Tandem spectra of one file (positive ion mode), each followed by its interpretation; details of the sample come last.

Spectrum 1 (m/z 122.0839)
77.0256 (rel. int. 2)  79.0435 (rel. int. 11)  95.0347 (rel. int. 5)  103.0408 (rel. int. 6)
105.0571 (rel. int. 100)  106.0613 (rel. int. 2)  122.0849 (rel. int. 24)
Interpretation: Best ion formula, uncertain: C3H13N3P+. Eluted at 9.1 min.
Assigned peaks: m/z 122.0849 precursor; m/z 105.0571 C3H10N2P+ loss of NH3

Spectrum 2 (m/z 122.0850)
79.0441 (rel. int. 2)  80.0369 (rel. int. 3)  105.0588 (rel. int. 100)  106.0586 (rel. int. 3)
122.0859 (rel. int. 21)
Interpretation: Best ion formula, uncertain: C3H13N3P+. This scan alone may not settle the call. Eluted at 9.3 min.

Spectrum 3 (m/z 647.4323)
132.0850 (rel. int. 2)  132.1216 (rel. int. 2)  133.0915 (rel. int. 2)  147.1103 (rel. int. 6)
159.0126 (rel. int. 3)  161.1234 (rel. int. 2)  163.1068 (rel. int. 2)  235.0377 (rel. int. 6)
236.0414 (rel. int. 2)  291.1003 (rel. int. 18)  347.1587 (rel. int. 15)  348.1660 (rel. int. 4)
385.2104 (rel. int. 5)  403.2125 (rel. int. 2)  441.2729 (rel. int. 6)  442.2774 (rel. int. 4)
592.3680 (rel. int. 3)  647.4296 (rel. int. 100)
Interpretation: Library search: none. No confident formula. Low-mass fragments fit 163.1068 C6H15N2O3+. Eluted at 9.4 min.

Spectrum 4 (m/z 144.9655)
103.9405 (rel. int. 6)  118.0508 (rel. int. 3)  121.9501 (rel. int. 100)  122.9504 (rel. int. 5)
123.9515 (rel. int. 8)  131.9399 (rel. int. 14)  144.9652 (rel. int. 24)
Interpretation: Likely inorganic or metal-containing ion. Eluted at 8.8 min.

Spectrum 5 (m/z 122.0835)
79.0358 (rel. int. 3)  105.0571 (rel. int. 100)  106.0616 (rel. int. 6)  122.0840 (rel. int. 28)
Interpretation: Best ion formula, uncertain: C3H13N3P+. Eluted at 9.1 min.
Assigned peaks: m/z 122.0840 precursor; m/z 105.0571 C3H10N2P+ loss of NH3

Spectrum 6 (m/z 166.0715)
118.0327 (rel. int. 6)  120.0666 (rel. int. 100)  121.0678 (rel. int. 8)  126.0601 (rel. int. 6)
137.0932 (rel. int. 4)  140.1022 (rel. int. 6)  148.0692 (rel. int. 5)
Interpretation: Best ion formula, uncertain: C5H12NO5+. This scan alone may not settle the call. Eluted at 9.0 min.

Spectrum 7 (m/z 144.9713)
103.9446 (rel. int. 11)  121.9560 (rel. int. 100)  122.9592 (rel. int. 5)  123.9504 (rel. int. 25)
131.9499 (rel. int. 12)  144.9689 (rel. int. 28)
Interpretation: Likely inorganic or metal-containing ion. Eluted at 9.3 min.

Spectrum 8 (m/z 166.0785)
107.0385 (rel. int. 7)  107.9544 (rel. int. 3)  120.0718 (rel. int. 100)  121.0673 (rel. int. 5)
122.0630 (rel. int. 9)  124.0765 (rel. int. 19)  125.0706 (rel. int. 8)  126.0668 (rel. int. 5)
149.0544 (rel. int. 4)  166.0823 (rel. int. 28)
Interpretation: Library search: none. No confident formula. Neutral losses: CH2O2 to 120.0718. Eluted at 9.5 min.

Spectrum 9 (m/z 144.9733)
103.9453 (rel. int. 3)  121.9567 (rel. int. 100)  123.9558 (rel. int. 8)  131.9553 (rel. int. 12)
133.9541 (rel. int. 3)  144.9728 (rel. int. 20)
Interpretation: Likely inorganic or metal-containing ion. Eluted at 9.6 min.

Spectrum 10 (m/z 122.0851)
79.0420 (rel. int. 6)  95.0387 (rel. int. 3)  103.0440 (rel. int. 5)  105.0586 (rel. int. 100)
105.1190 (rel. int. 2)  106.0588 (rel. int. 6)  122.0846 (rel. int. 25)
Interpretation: Best ion formula, uncertain: C3H13N3P+. This scan alone may not settle the call. Eluted at 9.3 min.
Assigned peaks: m/z 122.0846 precursor; m/z 105.0586 C3H10N2P+ loss of NH3

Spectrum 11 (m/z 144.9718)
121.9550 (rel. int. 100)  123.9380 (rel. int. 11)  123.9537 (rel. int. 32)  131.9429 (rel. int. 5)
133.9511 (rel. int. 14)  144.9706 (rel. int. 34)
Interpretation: Likely inorganic or metal-containing ion. This scan alone may not settle the call. Eluted at 9.4 min.

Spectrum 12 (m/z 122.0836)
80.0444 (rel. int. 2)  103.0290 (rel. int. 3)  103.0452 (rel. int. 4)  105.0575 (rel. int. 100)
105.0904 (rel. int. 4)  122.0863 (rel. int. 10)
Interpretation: Best ion formula, uncertain: C3H13N3P+. Eluted at 9.1 min.
Assigned peaks: m/z 105.0575 C3H10N2P+ loss of NH3

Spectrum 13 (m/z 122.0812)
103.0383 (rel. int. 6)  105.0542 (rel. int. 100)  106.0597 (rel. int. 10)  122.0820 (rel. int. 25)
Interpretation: Best ion formula, uncertain: C4H12NO3+. This scan alone may not settle the call. Eluted at 8.8 min.
Assigned peaks: m/z 122.0820 precursor; m/z 105.0542 C4H9O3+ loss of NH3

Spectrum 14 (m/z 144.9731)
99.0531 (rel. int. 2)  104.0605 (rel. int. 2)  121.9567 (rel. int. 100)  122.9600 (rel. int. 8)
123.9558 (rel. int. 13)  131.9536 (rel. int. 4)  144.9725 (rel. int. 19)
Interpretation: Likely inorganic or metal-containing ion. Eluted at 9.6 min.

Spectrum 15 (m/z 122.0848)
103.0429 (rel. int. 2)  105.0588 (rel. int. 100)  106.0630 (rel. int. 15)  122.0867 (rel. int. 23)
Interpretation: Best ion formula, uncertain: C3H13N3P+. This scan alone may not settle the call. Eluted at 9.2 min.

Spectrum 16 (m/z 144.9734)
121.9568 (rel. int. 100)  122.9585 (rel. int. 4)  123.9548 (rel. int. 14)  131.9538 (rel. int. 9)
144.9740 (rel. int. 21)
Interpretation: Likely inorganic or metal-containing ion. Eluted at 9.6 min.

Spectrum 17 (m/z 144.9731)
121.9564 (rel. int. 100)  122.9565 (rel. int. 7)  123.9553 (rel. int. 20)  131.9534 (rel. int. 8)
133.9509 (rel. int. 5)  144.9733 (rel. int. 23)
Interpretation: Likely inorganic or metal-containing ion. Eluted at 9.6 min.

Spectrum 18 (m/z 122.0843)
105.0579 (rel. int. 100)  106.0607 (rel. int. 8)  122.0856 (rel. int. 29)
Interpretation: Best ion formula, uncertain: C3H13N3P+. Eluted at 9.2 min.
Assigned peaks: m/z 105.0579 C3H10N2P+ loss of NH3

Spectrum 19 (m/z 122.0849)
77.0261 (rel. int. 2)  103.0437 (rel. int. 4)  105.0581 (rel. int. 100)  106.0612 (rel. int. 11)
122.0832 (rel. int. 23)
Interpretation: Best ion formula, uncertain: C3H13N3P+. Eluted at 9.2 min.
Assigned peaks: m/z 122.0832 precursor; m/z 105.0581 C3H10N2P+ loss of NH3

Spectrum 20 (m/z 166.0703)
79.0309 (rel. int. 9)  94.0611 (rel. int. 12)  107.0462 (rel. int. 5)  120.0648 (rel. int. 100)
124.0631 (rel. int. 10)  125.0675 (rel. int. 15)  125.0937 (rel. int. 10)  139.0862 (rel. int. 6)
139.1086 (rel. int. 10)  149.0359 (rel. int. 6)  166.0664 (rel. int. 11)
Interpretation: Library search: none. Candidate ion formulas, none certain: C5H12NO5+, score 0.52. The first would be C5H11NO5 as [M+H]+. Neutral losses: CH2O2 to 120.0648. Low-mass fragments fit 120.0648 C4H10NO3+. Eluted at 8.8 min.

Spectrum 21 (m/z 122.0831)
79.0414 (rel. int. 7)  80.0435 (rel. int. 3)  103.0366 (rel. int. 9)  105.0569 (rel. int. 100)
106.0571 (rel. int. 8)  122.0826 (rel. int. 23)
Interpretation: Best ion formula, uncertain: C3H13N3P+. Eluted at 9.0 min.
Assigned peaks: m/z 122.0826 precursor; m/z 105.0569 C3H10N2P+ loss of NH3

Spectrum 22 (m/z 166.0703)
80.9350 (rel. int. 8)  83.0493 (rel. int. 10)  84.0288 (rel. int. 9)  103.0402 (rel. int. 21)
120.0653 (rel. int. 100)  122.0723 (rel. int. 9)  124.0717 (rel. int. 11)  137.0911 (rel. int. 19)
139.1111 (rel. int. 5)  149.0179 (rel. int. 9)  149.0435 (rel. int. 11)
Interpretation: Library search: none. Candidate ion formulas, none certain: C5H12NO5+, score 0.86. The first would be C5H11NO5 as [M+H]+. If C5H12NO5+: main product ions: 149.0435 C5H9O5+, 120.0653 C4H10NO3+. Neutral losses: NH3 to 149.0435, CH2O2 to 120.0653. Eluted at 8.8 min.

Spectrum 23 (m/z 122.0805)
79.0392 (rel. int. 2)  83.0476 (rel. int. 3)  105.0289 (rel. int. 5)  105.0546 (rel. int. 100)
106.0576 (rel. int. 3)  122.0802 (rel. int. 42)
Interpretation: Best ion formula, uncertain: C4H12NO3+. Eluted at 8.7 min.
Assigned peaks: m/z 122.0802 precursor; m/z 105.0546 C4H9O3+ loss of NH3

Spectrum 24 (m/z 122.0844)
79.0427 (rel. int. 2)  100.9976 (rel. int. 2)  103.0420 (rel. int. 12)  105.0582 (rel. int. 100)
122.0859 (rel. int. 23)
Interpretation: Best ion formula, uncertain: C3H13N3P+. Eluted at 9.2 min.
Assigned peaks: m/z 105.0582 C3H10N2P+ loss of NH3

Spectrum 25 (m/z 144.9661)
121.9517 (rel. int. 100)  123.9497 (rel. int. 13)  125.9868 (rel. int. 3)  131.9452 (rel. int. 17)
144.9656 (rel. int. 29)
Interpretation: Likely inorganic or metal-containing ion. Eluted at 8.8 min.

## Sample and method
Species named by the depositors: Homo sapiens
MS platform: maXis
Study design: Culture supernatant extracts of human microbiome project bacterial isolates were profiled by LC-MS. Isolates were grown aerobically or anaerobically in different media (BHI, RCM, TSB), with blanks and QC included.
Sample metadata: strain: Staphylococcus epidermidis NIHLM001; material: culture supernatant; method: C18 reverse phase, positive ESI, maXis Impact HD; medium: tryptic soy broth; extract: SPE, 100% methanol elution; setting: aerobic
Data set: HMP cultures full set
Keywords: bacteria, cultures, gut
